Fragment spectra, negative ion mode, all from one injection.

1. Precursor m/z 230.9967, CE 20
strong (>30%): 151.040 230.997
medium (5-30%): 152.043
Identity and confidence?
Likely formula C8H8O6S ([M-H]-, ion C8H7O6S-).
Peaks: m/z 230.997 C8H7O6S- precursor; m/z 151.040 C8H7O3-

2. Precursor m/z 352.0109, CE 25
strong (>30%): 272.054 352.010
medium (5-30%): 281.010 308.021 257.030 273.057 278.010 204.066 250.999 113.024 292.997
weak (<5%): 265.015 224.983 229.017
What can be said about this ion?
Precursor loses CO2 to 308.021, SO3 to 272.054. Formula: undetermined. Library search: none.

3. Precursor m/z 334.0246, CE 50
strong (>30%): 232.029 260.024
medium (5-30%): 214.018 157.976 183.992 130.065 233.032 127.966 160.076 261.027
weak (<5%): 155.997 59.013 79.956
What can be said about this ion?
Precursor loses C2H2O3 to 260.024. Ranked ion formulas (unconfirmed): C11H12NO9S- (score 0.54, explains 87%). The first would be C11H13NO9S as [M-H]-. Assuming C11H12NO9S-: assigned ions: 260.024 C9H10NO6S-, 232.029 C8H10NO5S-, 214.018 C8H8NO4S-, 183.992 C3H6NO6S-, 160.076 C10H10NO-, 157.976 CH4NO6S-, 155.997 C2H6NO5S-, 130.065 C9H8N-, 59.013 C2H3O2-. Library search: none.

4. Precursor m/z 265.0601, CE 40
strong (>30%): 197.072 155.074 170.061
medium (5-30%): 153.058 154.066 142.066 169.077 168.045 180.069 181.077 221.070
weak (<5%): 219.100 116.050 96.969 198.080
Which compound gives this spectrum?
Tentative composition C8H14N2O6P-. A better scan would help confirm this.
Peaks: m/z 221.070 C7H14N2O4P-; m/z 116.050 C8H6N-; m/z 96.969 H2O4P-

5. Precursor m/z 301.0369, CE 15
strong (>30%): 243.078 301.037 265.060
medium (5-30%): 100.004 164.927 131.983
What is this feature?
Tentative composition C8H15ClN2O6P-. This ion alone may not settle the call.

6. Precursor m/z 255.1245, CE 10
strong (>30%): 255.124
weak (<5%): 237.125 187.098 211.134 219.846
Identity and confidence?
Tentative composition C13H19O5-.

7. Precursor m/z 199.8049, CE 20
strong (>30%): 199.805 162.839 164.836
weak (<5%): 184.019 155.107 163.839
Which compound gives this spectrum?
Reads as inorganic or metal-containing ion.

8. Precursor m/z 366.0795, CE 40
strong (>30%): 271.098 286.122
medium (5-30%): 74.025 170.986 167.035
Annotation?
Precursor loses SO3 to 286.122. Fragments with one fitting formula: 74.025 C2H4NO2-. Ranked ion formulas (unconfirmed): C12H20N3O6S2- (score 0.08, explains 96%). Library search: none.

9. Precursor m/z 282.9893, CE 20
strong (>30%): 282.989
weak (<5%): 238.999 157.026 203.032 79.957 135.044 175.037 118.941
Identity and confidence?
Precursor loses CO2 to 238.999, SO3 to 203.032. Formula: undetermined. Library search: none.

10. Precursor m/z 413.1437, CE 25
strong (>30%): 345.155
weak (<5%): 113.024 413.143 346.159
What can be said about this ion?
Ranked ion formulas (unconfirmed): C23H25O5S- (score 0.59, explains 94%). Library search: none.

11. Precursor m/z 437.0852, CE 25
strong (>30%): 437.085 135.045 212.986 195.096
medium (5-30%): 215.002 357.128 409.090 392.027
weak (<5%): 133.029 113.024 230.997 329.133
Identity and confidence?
Likely formula C19H22N2O6S2 ([M-H]-, ion C19H21N2O6S2-).
Peaks: m/z 437.085 C19H21N2O6S2- precursor; m/z 409.090 C18H21N2O5S2-; m/z 392.027 C17H14NO6S2-; m/z 357.128 C19H21N2O3S-; m/z 329.133 C18H21N2O2S-; m/z 230.997 C8H7O6S-; m/z 215.002 C8H7O5S-; m/z 212.986 C8H5O5S-; m/z 195.096 C10H15N2S-; m/z 135.045 C8H7O2-; m/z 133.029 C8H5O2-; m/z 113.024 C5H5O3-

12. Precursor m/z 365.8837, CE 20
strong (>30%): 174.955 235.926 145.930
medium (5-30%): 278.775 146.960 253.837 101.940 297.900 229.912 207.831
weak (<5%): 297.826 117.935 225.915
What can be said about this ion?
Reads as inorganic or metal-containing ion.

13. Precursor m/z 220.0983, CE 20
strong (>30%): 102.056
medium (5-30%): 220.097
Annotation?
Likely formula C12H15NO3 ([M-H]-, ion C12H14NO3-).
Peaks: m/z 220.097 C12H14NO3- precursor; m/z 102.056 C4H8NO2-
Chance of each structure for C12H15NO3 [M-H]-: 4-[(2-phenylacetyl)amino]butanoic acid, O=C(O)CCCNC(=O)Cc1ccccc1 10%; 2-methyl-2-[(2-phenylacetyl)amino]propanoic acid, CC(C)(NC(=O)Cc1ccccc1)C(=O)O 7%; none of these 83%

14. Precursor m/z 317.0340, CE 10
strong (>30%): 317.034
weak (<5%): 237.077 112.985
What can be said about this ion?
Likely formula C12H14O8S ([M-H]-, ion C12H13O8S-). Likely class: Organic sulfuric acids and derivatives. A better scan would help confirm this.
Peaks: m/z 317.034 C12H13O8S- precursor; m/z 237.077 C12H13O5-
Chance of each structure for C12H14O8S [M-H]-: COc1c(O)cc(CC2CCC(=O)O2)cc1OS(=O)(=O)O (in silico) 5%; COc1cc(CC2CCC(=O)O2)cc(OS(=O)(=O)O)c1O (in silico) 5%; none of these 90%

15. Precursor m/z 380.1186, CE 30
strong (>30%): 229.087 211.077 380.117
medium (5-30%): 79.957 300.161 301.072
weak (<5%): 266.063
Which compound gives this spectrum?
Precursor loses SO3 to 300.161. Ranked ion formulas (unconfirmed): C18H22NO6S- (score 0.55, explains 90%). The first would be C18H23NO6S as [M-H]-. Assuming C18H22NO6S-: assigned ions: 301.072 C16H13O6-, 300.161 C18H22NO3-, 266.063 C16H12NOS-, 229.087 C14H13O3-, 211.077 C14H11O2-. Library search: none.

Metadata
Source given for the study: Homo sapiens
Project: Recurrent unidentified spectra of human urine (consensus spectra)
